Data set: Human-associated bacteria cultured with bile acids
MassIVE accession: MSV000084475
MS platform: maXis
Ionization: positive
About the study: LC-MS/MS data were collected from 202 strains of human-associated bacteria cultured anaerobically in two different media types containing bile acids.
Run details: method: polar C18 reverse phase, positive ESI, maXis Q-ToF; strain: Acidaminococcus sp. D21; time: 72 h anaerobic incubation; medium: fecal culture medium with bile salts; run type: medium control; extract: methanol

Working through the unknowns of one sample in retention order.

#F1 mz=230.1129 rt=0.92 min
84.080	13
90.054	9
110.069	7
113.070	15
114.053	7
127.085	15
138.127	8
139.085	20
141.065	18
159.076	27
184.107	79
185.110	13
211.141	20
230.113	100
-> The ion is C9H16N3O4+. Another ion of the same compound would help confirm this.

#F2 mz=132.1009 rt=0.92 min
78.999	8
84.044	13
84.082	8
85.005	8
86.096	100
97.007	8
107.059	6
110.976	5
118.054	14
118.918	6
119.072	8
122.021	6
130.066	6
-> Neutral losses: CH2O2 to 86.096. By mass alone: 86.096 C5H12N+, 84.082 C5H10N+.

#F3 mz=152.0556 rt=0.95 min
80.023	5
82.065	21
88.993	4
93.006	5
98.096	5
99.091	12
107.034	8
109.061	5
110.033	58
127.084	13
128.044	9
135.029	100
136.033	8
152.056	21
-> Best ion formula, uncertain: C4H10NO5+. Possibly formed in the source.

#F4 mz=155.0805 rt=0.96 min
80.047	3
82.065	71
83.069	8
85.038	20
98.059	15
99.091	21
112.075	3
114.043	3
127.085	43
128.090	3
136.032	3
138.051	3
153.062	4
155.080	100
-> The ion is C7H11N2O2+. A better scan would help confirm this. (p = 0.93).
Chance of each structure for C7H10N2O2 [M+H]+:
Cyclo-prolylglycine, O=C1NCC(=O)N2CCCC12: 0.19
3-propan-2-ylidenepiperazine-2,5-dione, CC(C)=C1NC(=O)CNC1=O: 0.06
3-prop-2-enylpiperazine-2,5-dione, C=CCC1NC(=O)CNC1=O: 0.04
something else: 0.71
Peaks:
155.080 = C7H11N2O2+ (precursor)
112.075 = C6H10NO+
99.091 = C5H11N2+
98.059 = C5H8NO+
82.065 = C5H8N+

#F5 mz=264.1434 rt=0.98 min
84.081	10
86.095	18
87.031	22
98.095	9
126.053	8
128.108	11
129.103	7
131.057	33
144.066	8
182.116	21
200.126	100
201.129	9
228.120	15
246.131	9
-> The ion is C11H22NO6+. A better scan would help confirm this.

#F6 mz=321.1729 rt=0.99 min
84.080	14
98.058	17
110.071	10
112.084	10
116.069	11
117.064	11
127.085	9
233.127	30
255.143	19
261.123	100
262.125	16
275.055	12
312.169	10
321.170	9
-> By mass alone: 84.080 C5H10N+.

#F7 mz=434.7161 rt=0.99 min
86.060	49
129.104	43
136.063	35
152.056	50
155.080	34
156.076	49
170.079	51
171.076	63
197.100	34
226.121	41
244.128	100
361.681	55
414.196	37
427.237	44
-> By mass alone: 171.076 C7H11N2O3+, 156.076 C6H10N3O2+, 86.060 C4H8NO+.

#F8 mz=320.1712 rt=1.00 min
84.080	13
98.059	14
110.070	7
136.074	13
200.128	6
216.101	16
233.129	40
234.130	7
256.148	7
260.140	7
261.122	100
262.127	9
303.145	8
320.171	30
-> [M+H]+ of C15H21N5O3; a weak lead is N=C(N)NCCCC1NC(=O)C(Cc2ccc(O)cc2)NC1=O or something close to it. (p = 0.66).
Chance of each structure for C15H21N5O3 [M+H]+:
N=C(N)NCCCC1NC(=O)C(Cc2ccc(O)cc2)NC1=O: 0.66
something else: 0.34
Peaks:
320.171 = C15H22N5O3+ (precursor)
303.145 = C15H19N4O3+
261.122 = C14H17N2O3+
260.140 = C14H18N3O2+
233.129 = C13H17N2O2+
216.101 = C13H14NO2+
200.128 = C10H18NO3+
136.074 = C6H8N4+•
110.070 = C5H8N3+
84.080 = C5H10N+

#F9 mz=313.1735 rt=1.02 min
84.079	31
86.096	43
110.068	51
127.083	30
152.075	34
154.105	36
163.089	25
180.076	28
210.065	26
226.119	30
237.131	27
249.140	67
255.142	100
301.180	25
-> By mass alone: 86.096 C5H12N+.

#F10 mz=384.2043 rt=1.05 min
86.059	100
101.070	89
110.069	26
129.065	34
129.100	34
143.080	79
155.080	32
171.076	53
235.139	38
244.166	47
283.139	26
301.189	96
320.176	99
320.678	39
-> By mass alone: 171.076 C7H11N2O3+, 129.065 C5H9N2O2+, 101.070 C4H9N2O+.

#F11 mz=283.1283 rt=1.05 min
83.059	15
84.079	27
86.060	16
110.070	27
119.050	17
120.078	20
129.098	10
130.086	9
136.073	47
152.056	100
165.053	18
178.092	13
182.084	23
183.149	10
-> C13H19N2O5+; most likely C13H18N2O5 as [M+H]+. No structure assigned. A better scan would help confirm this. (p = 0.80).
Chance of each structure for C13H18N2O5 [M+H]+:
Thr-Tyr, CC(O)C(N)C(=O)NC(Cc1ccc(O)cc1)C(=O)O: 0.17
something else: 0.83
Peaks:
183.149 = C10H19N2O+
182.084 = C12H10N2+•
152.056 = C4H10NO5+
130.086 = C6H12NO2+
119.050 = C8H7O+
86.060 = C4H8NO+

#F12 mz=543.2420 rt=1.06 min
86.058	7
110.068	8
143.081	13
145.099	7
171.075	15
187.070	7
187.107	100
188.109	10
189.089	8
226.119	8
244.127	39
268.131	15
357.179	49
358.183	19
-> C22H35N6O10+; most likely C22H34N6O10 as [M+H]+. No structure assigned. A better scan would help confirm this. (p = 0.86).
Peaks:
244.127 = C8H16N6O3+•
226.119 = C10H16N3O3+
189.089 = C8H9N6+
187.107 = C8H15N2O3+
171.075 = C5H9N5O2+•
143.081 = C6H11N2O2+

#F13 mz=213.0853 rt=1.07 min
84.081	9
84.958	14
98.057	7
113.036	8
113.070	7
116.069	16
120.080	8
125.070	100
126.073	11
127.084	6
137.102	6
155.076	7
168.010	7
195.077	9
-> By mass alone: 84.081 C5H10N+.

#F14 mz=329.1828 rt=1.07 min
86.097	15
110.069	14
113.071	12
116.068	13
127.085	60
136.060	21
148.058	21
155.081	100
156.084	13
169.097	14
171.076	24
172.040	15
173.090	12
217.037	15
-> C14H25N4O5+; most likely C14H24N4O5 as [M+H]+. No structure assigned. A better scan would help confirm this. (p = 0.84).
Chance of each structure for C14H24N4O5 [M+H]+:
CC(C)C(NC(=O)C1CCCN1C(=O)CN)C(=O)NCC(=O)O (in silico): 0.14
something else: 0.86
Peaks:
172.040 = C10H6NO2+
171.076 = C7H11N2O3+
169.097 = C8H13N2O2+
155.081 = C7H11N2O2+
136.060 = C4H10NO4+
113.071 = C5H9N2O+
86.097 = C5H12N+

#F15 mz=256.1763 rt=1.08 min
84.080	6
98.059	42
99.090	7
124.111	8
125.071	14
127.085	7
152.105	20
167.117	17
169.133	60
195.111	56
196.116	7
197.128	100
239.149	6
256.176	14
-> Best ion formula, uncertain: C11H22N5O2+. (p = 0.67).
Chance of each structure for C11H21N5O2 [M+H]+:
CC(C)C1NC(=O)C(CCCNC(=N)N)NC1=O (in silico): 0.16
something else: 0.84
Peaks:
256.176 = C11H22N5O2+ (precursor)
239.149 = C11H19N4O2+
197.128 = C10H17N2O2+
195.111 = C8H13N5O+•
169.133 = C9H17N2O+
167.117 = C9H15N2O+
152.105 = C7H12N4+•
125.071 = C6H9N2O+
124.111 = C8H14N+

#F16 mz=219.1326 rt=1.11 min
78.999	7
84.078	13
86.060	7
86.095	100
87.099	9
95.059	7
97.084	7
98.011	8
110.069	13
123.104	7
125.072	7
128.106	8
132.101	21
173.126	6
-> The ion is C9H19N2O4+. A better scan would help confirm this.

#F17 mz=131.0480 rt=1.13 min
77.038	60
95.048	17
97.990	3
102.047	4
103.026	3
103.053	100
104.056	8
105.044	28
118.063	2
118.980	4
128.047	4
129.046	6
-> Neutral losses: CO to 103.053. By mass alone: 77.038 C6H5+.

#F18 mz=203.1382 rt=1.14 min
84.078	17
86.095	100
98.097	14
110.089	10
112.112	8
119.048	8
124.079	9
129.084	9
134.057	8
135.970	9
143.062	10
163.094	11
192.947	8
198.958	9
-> The ion is C9H19N2O3+. A better scan would help confirm this. Some main peaks are unassigned, so the spectrum may be mixed.

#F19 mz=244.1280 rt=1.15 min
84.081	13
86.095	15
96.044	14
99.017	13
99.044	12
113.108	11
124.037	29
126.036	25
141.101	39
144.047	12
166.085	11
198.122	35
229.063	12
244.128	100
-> Best ion formula, uncertain: C10H18N3O4+. A better scan would help confirm this.

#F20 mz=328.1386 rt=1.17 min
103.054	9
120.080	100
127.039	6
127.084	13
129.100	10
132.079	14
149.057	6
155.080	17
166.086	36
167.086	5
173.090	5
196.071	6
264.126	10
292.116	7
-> C15H22NO7+; most likely C15H21NO7 as [M+H]+. No structure assigned. (p = 0.76).
Peaks:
292.116 = C15H18NO5+
167.086 = C13H11+
166.086 = C9H12NO2+
127.039 = C6H7O3+
120.080 = C8H10N+
103.054 = C8H7+

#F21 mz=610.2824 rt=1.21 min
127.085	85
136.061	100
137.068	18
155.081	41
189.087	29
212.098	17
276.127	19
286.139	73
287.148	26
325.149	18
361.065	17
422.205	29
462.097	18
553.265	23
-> [M+H]+ of C26H39N7O10; a weak lead is NCC(=O)N1CCCC1C(=O)N1CC(O)CC1C(=O)NCC(=O)N1CCCC1C(=O)N1CC(O)CC1C(=O)NCC(=O)O or something close to it. A better scan would help confirm this. (p = 0.51).
Chance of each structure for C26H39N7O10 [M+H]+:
NCC(=O)N1CCCC1C(=O)N1CC(O)CC1C(=O)NCC(=O)N1CCCC1C(=O)N1CC(O)CC1C(=O)NCC(=O)O: 0.51
something else: 0.49
Peaks:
553.265 = C24H37N6O9+
287.148 = C14H23O6+
286.139 = C12H20N3O5+
189.087 = C7H13N2O4+
155.081 = C7H11N2O2+

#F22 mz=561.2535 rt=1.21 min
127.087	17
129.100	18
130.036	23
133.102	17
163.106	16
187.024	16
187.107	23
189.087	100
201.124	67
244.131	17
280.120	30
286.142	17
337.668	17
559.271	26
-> By mass alone: 127.087 C6H11N2O+.

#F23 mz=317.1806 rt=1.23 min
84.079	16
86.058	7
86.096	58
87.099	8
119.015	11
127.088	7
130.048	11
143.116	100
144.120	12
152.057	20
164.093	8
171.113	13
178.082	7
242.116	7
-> Best ion formula, uncertain: C13H25N4O5+. A better scan would help confirm this. Some main peaks are unassigned, so the spectrum may be mixed.

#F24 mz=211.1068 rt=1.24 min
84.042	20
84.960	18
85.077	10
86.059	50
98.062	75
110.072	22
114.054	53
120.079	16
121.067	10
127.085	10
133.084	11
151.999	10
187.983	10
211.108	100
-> Best ion formula, uncertain: C10H15N2O3+. A better scan would help confirm this.

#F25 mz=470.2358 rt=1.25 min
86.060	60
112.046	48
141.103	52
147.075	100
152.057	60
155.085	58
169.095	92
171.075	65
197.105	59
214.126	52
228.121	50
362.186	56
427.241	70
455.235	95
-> By mass alone: 155.085 C12H11+, 141.103 C7H13N2O+, 86.060 C4H8NO+.

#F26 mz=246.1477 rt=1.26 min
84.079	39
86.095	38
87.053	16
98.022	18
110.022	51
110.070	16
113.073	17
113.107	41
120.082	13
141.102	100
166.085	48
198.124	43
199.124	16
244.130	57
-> Best ion formula, uncertain: C15H20NO2+. A better scan would help confirm this. Some main peaks are unassigned, so the spectrum may be mixed.

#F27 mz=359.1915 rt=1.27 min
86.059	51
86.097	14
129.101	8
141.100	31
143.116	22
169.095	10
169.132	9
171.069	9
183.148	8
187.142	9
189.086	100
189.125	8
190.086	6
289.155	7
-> Best ion formula, uncertain: C15H27N4O6+. A better scan would help confirm this.

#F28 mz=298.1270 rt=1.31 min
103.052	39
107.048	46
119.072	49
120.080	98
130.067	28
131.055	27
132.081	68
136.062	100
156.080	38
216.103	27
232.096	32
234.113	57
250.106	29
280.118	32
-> C14H20NO6+; most likely C14H19NO6 as [M+H]+. No structure assigned. (p = 0.89).
Chance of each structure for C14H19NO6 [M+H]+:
O=C(O)C(Cc1ccccc1)NCC(=O)C(O)C(O)CO: 0.22
O=C(O)C(Cc1ccccc1)NCC1(O)OCC(O)C1O: 0.10
O=CC(NC(Cc1ccccc1)C(=O)O)C(O)C(O)CO (in silico): 0.03
something else: 0.65
Peaks:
280.118 = C14H18NO5+
250.106 = C13H16NO4+
234.113 = C13H16NO3+
232.096 = C13H14NO3+
216.103 = C13H14NO2+
156.080 = C11H10N+
132.081 = C9H10N+
120.080 = C8H10N+
119.072 = C8H9N+•
107.048 = C7H7O+

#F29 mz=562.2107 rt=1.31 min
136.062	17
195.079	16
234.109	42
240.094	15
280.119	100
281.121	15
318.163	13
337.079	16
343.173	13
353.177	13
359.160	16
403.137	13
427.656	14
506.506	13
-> Best ion formula, uncertain: C24H36NO14+. A better scan would help confirm this. (p = 0.71).
Peaks:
403.137 = C21H23O8+
359.160 = C16H25NO8+•
353.177 = C22H25O4+
343.173 = C17H27O7+
337.079 = C15H15NO8+•
318.163 = C22H22O2+•
280.119 = C14H18NO5+
240.094 = C19H12+•
